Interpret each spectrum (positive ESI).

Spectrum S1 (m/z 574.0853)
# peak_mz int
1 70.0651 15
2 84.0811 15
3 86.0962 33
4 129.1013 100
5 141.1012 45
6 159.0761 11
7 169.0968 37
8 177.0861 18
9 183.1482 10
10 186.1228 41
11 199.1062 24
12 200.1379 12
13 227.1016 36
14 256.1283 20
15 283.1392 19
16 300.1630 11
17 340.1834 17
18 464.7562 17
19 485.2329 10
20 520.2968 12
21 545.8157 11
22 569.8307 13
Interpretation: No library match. No formula scored well. By mass alone: 86.0962 C5H12N+, 84.0811 C5H10N+, 70.0651 C4H8N+. Often a marker: 86.0962 (leucine or isoleucine immonium); isomers are possible. Eluted at 4.0 min.

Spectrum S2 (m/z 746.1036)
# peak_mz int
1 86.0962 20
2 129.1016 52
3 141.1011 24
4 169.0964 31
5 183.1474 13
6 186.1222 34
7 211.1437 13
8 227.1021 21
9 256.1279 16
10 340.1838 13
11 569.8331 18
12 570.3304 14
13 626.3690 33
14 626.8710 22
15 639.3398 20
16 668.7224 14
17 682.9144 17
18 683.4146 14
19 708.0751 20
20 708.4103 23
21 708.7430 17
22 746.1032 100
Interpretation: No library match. No formula scored well. By mass alone: 86.0962 C5H12N+. Often a marker: 86.0962 (leucine or isoleucine immonium); isomers are possible. Eluted at 4.0 min.

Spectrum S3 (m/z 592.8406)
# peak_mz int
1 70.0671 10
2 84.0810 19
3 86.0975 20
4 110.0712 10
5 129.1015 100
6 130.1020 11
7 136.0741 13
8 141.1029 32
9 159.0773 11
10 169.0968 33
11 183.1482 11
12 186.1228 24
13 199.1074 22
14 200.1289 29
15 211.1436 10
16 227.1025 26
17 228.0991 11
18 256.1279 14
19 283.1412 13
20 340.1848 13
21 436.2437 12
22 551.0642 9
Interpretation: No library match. No formula scored well. By mass alone: 86.0975 C5H12N+, 84.0810 C5H10N+. Often a marker: 86.0975 (leucine or isoleucine immonium), 84.0810 (lysine or pipecolate immonium); isomers are possible. Eluted at 4.0 min.

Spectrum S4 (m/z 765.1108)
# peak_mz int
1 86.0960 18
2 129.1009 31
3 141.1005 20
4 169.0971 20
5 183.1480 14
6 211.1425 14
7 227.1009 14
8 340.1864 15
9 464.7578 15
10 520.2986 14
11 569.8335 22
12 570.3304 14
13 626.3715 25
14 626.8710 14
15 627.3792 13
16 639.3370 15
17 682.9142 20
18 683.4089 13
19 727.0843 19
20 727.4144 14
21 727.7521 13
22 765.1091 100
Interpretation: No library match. No formula scored well. By mass alone: 86.0960 C5H12N+. Often a marker: 86.0960 (leucine or isoleucine immonium); isomers are possible. Eluted at 4.0 min.

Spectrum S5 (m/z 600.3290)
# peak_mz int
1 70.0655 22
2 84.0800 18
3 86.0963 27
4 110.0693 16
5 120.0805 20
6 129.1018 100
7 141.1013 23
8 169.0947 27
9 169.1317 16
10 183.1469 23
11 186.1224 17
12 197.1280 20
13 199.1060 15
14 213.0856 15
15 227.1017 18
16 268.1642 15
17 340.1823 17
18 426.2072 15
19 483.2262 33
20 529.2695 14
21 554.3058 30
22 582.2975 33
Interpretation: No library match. No formula scored well. By mass alone: 120.0805 C8H10N+, 86.0963 C5H12N+, 84.0800 C5H10N+, 70.0655 C4H8N+. Often a marker: 120.0805 (phenylalanine immonium), 86.0963 (leucine or isoleucine immonium), 84.0800 (lysine or pipecolate immonium); isomers are possible. Eluted at 4.0 min.

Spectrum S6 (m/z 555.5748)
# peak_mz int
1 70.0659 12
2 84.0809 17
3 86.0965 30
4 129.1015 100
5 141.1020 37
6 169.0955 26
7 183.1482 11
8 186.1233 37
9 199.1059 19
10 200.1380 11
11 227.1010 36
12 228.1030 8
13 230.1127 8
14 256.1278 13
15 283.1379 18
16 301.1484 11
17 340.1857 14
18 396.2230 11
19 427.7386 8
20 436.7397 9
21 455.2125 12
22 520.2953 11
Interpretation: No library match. No formula scored well. By mass alone: 86.0965 C5H12N+, 84.0809 C5H10N+, 70.0659 C4H8N+. Often a marker: 86.0965 (leucine or isoleucine immonium), 84.0809 (lysine or pipecolate immonium); isomers are possible. Eluted at 4.0 min.

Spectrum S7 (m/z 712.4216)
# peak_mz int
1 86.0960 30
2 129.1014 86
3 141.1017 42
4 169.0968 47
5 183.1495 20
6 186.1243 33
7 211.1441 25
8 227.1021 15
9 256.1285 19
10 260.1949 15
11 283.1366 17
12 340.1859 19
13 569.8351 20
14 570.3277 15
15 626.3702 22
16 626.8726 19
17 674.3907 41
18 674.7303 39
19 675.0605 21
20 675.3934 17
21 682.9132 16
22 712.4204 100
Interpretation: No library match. No formula scored well. By mass alone: 86.0960 C5H12N+. Often a marker: 86.0960 (leucine or isoleucine immonium); isomers are possible. Eluted at 4.1 min.

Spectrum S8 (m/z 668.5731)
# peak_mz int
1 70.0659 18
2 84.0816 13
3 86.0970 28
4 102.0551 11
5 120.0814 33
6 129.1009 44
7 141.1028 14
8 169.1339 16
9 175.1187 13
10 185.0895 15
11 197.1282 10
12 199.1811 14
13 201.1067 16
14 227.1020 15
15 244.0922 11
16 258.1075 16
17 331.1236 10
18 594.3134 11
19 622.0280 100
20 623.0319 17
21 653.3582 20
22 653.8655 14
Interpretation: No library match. No formula scored well. By mass alone: 120.0814 C8H10N+, 102.0551 C4H8NO2+, 86.0970 C5H12N+, 84.0816 C5H10N+, 70.0659 C4H8N+. Often a marker: 120.0814 (phenylalanine immonium), 86.0970 (leucine or isoleucine immonium), 70.0659 (proline immonium); isomers are possible. Eluted at 4.1 min.

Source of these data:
Source given for the study: food metagenome
Instrument: maXis
Preparation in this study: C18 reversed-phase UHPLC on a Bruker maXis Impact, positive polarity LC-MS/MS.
Study design: A test dataset of diverse food samples (plant, meat, dairy, fish, processed foods) analysed by untargeted LC-MS/MS for a food ontology and metabolomics workshop. Each run is a different food item; no experimental intervention is designed.
Material: boneless chuck roast
Setting: food
Method: maXis Impact C18 RP-UHPLC positive mode
Study: GFOP CMI workshop test data
